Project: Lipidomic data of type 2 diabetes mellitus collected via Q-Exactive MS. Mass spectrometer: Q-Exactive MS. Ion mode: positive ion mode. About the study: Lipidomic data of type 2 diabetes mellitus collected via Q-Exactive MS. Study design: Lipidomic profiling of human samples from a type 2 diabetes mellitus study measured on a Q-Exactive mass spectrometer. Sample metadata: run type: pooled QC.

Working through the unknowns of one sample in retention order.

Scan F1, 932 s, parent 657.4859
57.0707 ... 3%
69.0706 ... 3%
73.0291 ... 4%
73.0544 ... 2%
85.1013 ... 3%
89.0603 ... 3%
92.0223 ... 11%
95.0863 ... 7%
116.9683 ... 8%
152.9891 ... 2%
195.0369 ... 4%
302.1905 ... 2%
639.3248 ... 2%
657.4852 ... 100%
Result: Best ion formula, uncertain: C39H70KO5+. This ion alone may not settle the call.

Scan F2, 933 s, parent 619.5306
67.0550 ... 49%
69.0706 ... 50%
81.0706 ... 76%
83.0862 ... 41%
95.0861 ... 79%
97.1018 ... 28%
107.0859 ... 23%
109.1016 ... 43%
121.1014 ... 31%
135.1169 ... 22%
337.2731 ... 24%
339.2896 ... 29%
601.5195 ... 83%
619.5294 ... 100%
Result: Likely formula C39H70O5 ([M+H]+, ion C39H71O5+). Confidence 0.82.
Fragment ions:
619.5294 precursor
601.5195 C39H69O4+ loss of H2O
339.2896 C21H39O3+
135.1169 C10H15+
121.1014 C9H13+
109.1016 C8H13+
107.0859 C8H11+
97.1018 C7H13+
95.0861 C7H11+
83.0862 C6H11+
81.0706 C6H9+
69.0706 C5H9+
67.0550 C5H7+

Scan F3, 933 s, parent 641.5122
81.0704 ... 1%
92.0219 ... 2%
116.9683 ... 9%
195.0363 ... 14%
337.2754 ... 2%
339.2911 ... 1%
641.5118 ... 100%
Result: Composition C39H70NaO5+; not identified further. This ion alone may not settle the call.

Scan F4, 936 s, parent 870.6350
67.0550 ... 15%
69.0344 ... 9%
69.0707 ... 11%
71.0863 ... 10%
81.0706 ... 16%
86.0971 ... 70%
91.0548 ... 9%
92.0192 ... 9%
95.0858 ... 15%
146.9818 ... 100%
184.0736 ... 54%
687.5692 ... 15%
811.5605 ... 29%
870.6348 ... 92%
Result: Likely the lipid PC O-42:6 (C50H90NO7P, [M+Na]+). This ion alone may not settle the call. Confidence 0.82.
Fragment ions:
870.6348 precursor
146.9818 C2H5NaO4P+
95.0858 C7H11+
91.0548 C7H7+
86.0971 C5H12N+
81.0706 C6H9+
71.0863 C5H11+
69.0707 C5H9+
69.0344 C4H5O+
67.0550 C5H7+

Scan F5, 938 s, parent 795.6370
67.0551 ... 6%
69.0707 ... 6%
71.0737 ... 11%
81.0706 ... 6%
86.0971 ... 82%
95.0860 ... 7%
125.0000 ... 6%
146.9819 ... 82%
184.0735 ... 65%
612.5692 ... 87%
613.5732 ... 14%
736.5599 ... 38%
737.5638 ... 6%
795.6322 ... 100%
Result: By mass alone: 95.0860 C7H11+, 86.0971 C5H12N+, 81.0706 C6H9+.

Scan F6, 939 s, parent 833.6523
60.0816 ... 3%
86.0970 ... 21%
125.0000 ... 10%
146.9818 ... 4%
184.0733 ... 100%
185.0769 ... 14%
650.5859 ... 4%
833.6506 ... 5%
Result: Best ion formula, uncertain: C47H91N2NaO6P+. Confidence 0.67.
Fragment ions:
833.6506 precursor
86.0970 C5H12N+

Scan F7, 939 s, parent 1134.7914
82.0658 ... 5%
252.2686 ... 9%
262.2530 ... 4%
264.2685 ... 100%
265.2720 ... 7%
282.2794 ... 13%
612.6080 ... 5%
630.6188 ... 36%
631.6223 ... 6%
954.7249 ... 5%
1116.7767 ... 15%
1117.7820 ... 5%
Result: Composition C60H112NO18+; not identified further.

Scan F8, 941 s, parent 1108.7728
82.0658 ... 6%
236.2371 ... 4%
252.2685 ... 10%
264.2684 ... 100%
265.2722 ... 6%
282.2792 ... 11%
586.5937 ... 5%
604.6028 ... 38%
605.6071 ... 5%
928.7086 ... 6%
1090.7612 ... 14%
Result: Composition C58H110NO18+; not identified further.
